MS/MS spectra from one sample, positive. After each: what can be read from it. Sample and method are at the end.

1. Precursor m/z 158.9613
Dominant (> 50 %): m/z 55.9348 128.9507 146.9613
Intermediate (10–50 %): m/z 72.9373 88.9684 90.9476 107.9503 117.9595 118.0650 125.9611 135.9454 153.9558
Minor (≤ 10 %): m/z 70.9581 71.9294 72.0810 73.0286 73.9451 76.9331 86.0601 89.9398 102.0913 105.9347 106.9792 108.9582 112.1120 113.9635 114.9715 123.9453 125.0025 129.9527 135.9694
Likely inorganic or metal-containing ion. Observed at 3.9 min.

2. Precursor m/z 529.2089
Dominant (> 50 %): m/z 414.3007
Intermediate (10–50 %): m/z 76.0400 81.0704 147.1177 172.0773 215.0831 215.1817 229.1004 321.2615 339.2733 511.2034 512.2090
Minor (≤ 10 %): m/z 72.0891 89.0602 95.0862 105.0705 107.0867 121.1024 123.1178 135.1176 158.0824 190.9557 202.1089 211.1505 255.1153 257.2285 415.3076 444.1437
By mass alone: 135.1176 C10H15+, 105.0705 C8H9+, 95.0862 C7H11+, 89.0602 C4H9O2+, 81.0704 C6H9+, 76.0400 C2H6NO2+. No formula scored well. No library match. Observed at 3.9 min.

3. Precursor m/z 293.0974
Dominant (> 50 %): m/z 132.0656 [C5H10NO3+ (loss of C5H7NO5)] 160.0603 [C6H10NO4+ (loss of C4H7NO4)]
Intermediate (10–50 %): m/z 293.0988 [C10H17N2O8+ precursor]
Minor (≤ 10 %): m/z 57.0706 [C4H9+] 58.0659 [C3H8N+] 86.0606 [C4H8NO+] 95.0855 98.9762 113.0609 114.0561 116.9873 161.0637 190.9865 232.9998 255.2141 256.2170 262.1174
Tentatively EDTA, O=C(O)CN(CCN(CC(=O)O)CC(=O)O)CC(=O)O (C10H16N2O8, [M+H]+). Class: Carboxylic acids and derivatives. Observed at 3.9 min.
Ranked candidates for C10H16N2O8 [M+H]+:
  EDTA, O=C(O)CN(CCN(CC(=O)O)CC(=O)O)CC(=O)O, p=53%
  O=CC(O)N(CCN(CC(=O)O)CC(=O)O)CC(=O)O, p=4%
  CN(CCN(C)C(C(=O)O)C(=O)O)C(C(=O)O)C(=O)O, p=3%
  O=COCN(CCN(COC=O)CC(=O)O)CC(=O)O, p=3%
  none of these, p=37%

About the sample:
Source: Homo sapiens
Mass spectrometer: Q Exactive
Preparation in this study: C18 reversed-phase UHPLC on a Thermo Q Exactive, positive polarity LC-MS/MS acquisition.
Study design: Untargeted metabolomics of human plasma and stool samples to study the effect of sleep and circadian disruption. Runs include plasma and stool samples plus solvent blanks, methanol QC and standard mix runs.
Material: blood plasma
Method: C18 RP-UHPLC, positive mode, Q Exactive
Data set: ONR HumanStudy
Repository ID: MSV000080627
